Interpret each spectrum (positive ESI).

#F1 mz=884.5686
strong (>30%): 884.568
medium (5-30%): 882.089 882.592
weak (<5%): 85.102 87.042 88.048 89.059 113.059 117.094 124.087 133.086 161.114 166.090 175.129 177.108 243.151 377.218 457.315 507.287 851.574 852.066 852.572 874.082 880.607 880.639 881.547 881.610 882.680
Fragments with one fitting formula: 133.086 C6H13O3+, 89.059 C4H9O2+. Often a marker: 89.059 (polyethylene glycol unit); isomers are possible. Formula: undetermined. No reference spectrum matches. Observed at 7.8 min.

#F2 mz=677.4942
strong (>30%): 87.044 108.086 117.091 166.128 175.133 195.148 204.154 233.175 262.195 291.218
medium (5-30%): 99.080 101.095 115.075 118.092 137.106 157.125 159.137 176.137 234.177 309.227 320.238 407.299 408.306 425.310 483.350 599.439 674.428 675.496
Fragments with one fitting formula: 117.091 C6H13O2+, 115.075 C6H11O2+, 99.080 C6H11O+, 87.044 C4H7O2+. Formula: undetermined. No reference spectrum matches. Observed at 7.8 min.

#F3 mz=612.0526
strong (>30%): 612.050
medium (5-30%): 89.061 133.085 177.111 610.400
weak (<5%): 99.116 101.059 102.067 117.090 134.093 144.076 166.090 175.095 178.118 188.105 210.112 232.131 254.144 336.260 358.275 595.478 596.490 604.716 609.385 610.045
Fragments with one fitting formula: 144.076 C5H10N3O2+, 101.059 C5H9O2+, 99.116 C7H15+. Formula: undetermined. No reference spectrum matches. Observed at 7.8 min.

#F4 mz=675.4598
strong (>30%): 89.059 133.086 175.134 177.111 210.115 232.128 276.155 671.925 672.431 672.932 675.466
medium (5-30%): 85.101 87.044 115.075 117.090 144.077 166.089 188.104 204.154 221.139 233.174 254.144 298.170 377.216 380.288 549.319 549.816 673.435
Fragments with one fitting formula: 133.086 C6H13O3+, 115.075 C6H11O2+, 89.059 C4H9O2+, 87.044 C4H7O2+, 85.101 C6H13+. Often a marker: 133.086 (polyethylene glycol unit), 89.059 (polyethylene glycol unit); isomers are possible. Formula: undetermined. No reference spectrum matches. Observed at 7.9 min.

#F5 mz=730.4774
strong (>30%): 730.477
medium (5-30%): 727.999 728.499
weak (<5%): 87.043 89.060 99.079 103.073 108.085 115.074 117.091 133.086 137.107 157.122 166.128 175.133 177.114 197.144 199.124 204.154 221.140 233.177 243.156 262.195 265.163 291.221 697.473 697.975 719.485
Fragments with one fitting formula: 137.107 C8H13N2+, 133.086 C6H13O3+, 117.091 C6H13O2+, 89.060 C4H9O2+. Formula: undetermined. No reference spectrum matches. Observed at 7.9 min.

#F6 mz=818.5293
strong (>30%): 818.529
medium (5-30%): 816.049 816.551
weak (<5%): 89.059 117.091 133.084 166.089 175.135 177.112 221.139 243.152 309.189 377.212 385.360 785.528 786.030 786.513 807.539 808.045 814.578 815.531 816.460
Ion formula probably C46H77NO9P+. A better scan would help confirm this. Observed at 7.8 min.

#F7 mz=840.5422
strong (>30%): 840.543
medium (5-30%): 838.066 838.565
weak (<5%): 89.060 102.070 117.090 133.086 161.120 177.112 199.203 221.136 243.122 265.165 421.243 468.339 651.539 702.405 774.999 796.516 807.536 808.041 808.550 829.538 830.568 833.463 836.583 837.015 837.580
Fragments with one fitting formula: 133.086 C6H13O3+, 89.060 C4H9O2+. Formula: undetermined. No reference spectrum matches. Observed at 7.8 min.

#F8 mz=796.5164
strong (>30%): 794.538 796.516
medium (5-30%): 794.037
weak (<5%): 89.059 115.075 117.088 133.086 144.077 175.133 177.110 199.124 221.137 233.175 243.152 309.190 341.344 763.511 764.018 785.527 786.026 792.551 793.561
Fragments with one fitting formula: 133.086 C6H13O3+, 89.059 C4H9O2+. Formula: undetermined. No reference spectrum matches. Observed at 7.8 min.

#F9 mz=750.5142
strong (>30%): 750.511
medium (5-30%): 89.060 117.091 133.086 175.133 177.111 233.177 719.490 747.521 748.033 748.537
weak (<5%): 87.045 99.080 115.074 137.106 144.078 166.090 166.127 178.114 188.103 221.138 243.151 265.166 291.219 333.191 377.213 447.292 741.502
Fragments with one fitting formula: 133.086 C6H13O3+, 117.091 C6H13O2+, 99.080 C6H11O+, 89.060 C4H9O2+, 87.045 C4H7O2+. Often a marker: 133.086 (polyethylene glycol unit), 89.060 (polyethylene glycol unit); isomers are possible. Formula: undetermined. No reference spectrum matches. Observed at 7.9 min.

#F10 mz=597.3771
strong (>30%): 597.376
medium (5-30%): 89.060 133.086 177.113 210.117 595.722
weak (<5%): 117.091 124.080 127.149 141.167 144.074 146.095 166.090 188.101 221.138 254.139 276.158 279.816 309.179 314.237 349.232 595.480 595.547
Fragments with one fitting formula: 133.086 C6H13O3+, 117.091 C6H13O2+, 89.060 C4H9O2+. Often a marker: 133.086 (polyethylene glycol unit), 89.060 (polyethylene glycol unit); isomers are possible. Formula: undetermined. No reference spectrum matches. Observed at 7.8 min.

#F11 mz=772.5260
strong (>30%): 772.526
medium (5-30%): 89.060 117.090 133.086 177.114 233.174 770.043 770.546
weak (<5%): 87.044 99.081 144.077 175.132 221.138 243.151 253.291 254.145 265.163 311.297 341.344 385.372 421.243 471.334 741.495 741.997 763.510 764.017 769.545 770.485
Fragments with one fitting formula: 144.077 C5H10N3O2+, 133.086 C6H13O3+, 99.081 C6H11O+, 89.060 C4H9O2+, 87.044 C4H7O2+. Often a marker: 133.086 (polyethylene glycol unit), 89.060 (polyethylene glycol unit); isomers are possible. Formula: undetermined. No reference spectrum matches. Observed at 7.9 min.

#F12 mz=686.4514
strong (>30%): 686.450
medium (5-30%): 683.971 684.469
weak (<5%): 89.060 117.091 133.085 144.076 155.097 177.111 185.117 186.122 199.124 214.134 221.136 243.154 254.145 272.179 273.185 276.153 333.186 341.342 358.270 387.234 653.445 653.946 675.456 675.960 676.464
Fragments with one fitting formula: 144.076 C5H10N3O2+, 117.091 C6H13O2+, 89.060 C4H9O2+. Often a marker: 89.060 (polyethylene glycol unit); isomers are possible. Formula: undetermined. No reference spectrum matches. Observed at 7.9 min.

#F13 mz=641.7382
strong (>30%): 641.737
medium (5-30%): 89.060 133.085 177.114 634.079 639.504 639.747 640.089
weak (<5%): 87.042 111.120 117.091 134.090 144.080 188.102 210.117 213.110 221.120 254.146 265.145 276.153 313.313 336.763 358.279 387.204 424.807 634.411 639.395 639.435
Fragments with one fitting formula: 117.091 C6H13O2+, 89.060 C4H9O2+. Often a marker: 89.060 (polyethylene glycol unit); isomers are possible. Formula: undetermined. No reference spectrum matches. Observed at 7.7 min.

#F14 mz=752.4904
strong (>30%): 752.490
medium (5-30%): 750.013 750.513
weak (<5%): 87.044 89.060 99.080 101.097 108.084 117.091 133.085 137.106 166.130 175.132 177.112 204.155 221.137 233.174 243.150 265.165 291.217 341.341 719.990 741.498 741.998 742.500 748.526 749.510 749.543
Fragments with one fitting formula: 117.091 C6H13O2+, 89.060 C4H9O2+. Formula: undetermined. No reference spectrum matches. Observed at 7.9 min.

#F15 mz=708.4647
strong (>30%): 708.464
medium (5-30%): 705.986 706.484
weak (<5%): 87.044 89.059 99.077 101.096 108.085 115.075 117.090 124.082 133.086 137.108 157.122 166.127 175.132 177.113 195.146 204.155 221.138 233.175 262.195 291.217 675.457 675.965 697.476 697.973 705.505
Fragments with one fitting formula: 157.122 C9H17O2+, 137.108 C8H13N2+, 133.086 C6H13O3+, 115.075 C6H11O2+, 101.096 C6H13O+, 89.059 C4H9O2+, 87.044 C4H7O2+. Often a marker: 133.086 (polyethylene glycol unit), 89.059 (polyethylene glycol unit); isomers are possible. Formula: undetermined. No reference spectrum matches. Observed at 7.9 min.

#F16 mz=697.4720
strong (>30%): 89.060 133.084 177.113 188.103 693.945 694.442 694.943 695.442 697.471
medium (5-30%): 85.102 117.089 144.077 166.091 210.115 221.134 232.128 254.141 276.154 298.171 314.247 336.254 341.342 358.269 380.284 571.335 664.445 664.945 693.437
Fragments with one fitting formula: 89.060 C4H9O2+, 85.102 C6H13+. Often a marker: 89.060 (polyethylene glycol unit); isomers are possible. Formula: undetermined. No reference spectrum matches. Observed at 7.9 min.

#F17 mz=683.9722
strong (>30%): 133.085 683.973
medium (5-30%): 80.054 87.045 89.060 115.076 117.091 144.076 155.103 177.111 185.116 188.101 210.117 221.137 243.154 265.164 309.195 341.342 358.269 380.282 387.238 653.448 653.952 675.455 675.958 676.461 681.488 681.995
Fragments with one fitting formula: 117.091 C6H13O2+, 89.060 C4H9O2+. Often a marker: 89.060 (polyethylene glycol unit); isomers are possible. Formula: undetermined. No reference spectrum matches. Observed at 7.9 min.

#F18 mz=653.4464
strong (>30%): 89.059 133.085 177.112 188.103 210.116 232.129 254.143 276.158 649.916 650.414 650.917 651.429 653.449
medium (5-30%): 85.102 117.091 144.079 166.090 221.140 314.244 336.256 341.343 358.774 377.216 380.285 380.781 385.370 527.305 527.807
Fragments with one fitting formula: 117.091 C6H13O2+, 89.059 C4H9O2+. Often a marker: 89.059 (polyethylene glycol unit); isomers are possible. Formula: undetermined. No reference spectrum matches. Observed at 7.9 min.

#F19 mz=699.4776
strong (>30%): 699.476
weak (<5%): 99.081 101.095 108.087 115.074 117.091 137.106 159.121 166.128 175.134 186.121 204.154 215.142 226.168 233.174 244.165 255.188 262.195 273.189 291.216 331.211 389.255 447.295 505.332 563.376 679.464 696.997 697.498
Fragments with one fitting formula: 117.091 C6H13O2+, 99.081 C6H11O+. Formula: undetermined. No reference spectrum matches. Observed at 7.8 min.
